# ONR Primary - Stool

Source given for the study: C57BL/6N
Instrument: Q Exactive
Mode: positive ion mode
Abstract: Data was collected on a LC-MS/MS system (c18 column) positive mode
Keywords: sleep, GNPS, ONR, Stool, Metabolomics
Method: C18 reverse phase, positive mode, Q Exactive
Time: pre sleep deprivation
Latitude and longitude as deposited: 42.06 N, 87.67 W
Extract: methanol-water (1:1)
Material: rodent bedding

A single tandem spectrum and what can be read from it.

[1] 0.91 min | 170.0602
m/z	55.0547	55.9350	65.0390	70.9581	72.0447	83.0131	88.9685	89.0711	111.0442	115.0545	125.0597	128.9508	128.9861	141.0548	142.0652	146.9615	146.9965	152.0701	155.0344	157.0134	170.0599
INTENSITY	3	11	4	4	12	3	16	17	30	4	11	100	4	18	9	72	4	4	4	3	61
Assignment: Composition C11H8NO+; not identified further. A better scan would help confirm this. Some main peaks are unassigned, so the spectrum may be mixed.
